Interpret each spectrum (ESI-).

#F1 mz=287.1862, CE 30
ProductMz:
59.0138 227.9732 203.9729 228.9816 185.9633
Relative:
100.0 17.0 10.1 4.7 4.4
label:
[C2H3O2-] - - - -
-> Best ion formula, uncertain: C15H27O5-. Another ion of the same compound would help confirm this. (p = 0.70) The spectrum may be mixed. Eluted at 19.5 min.

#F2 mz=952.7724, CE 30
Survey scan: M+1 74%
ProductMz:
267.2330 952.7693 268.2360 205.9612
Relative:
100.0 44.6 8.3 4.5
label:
[C17H31O2-] [C56H107NO8P- (precursor)] - -
-> Best ion formula, uncertain: C56H107NO8P-. (p = 0.64). Eluted at 19.5 min.

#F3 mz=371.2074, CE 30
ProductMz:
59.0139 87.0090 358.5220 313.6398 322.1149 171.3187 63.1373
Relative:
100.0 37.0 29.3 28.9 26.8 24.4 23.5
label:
[C2H3O2-] [C3H3O3-] - - - - -
-> The ion is C19H31O7-. (p = 0.92) The spectrum may be mixed. Eluted at 19.5 min.

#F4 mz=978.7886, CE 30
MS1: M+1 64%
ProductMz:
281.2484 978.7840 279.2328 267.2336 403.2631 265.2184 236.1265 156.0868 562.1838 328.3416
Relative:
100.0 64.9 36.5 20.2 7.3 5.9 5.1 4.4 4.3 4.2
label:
[C18H33O2-] [C58H109NO8P- (precursor)] [C18H31O2-] [C17H31O2-] [C28H35O2-] - - - - -
-> Ion C58H109NO8P-, likely [M-H]- of C58H110NO8P; structure open. Likely class: Glycerophospholipids. (p = 0.96). Eluted at 19.5 min.
Candidates for C58H110NO8P [M-H]-, with the chance of each: CCCCCCCCC=CCCCCCCCC(=O)NCCOP(=O)(O)OCC(COC=CCCCCCCCCCCCCC(C)C)OC(=O)CCCCC=CCCCCCCCCCCC, p=0.19; CCCCCCCCC=CCCCCCCC=COCC(COP(=O)(O)OCCNC(=O)CCCCCCCC=CCCCCCCCC)OC(=O)CCCCCCCCCCCCCCCC, p=0.04; other, p=0.77

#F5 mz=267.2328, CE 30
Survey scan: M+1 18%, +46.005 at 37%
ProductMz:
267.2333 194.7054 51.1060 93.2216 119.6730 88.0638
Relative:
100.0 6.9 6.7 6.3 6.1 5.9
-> The ion is C17H31O2-. Possibly formed in the source. Eluted at 19.5 min.

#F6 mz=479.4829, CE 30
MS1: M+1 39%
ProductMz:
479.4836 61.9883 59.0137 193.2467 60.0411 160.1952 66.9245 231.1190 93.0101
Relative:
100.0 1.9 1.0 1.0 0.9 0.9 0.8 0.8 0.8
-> Best ion formula, uncertain: C32H63O2-. Eluted at 19.5 min.

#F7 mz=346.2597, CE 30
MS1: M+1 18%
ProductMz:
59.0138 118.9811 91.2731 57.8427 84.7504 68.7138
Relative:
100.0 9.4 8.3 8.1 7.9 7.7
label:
[C2H3O2-] - - - - -
-> The ion is C18H36NO5-. This scan alone may not settle the call. (p = 0.97). Eluted at 19.5 min.

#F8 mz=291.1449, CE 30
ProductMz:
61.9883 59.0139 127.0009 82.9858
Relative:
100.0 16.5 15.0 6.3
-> The ion is C13H23O7-. Another ion of the same compound would help confirm this. Some main peaks are unassigned, so the spectrum may be mixed. The spectrum may be mixed. Eluted at 19.5 min.

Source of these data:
Species: Caenorhabditis elegans
Mass spectrometer: Thermo Orbitrap ID-X Tribrid
Sample metadata: material: whole worms (day 1 adults); time: day 1 adult; genotype: osm-8(dr170) ptr-23(dr180) double mutant; method: negative mode lipidomics, C18; medium: NGM plates with OP50, 51 mM NaCl; sample source: C.Elegans tissue
Study: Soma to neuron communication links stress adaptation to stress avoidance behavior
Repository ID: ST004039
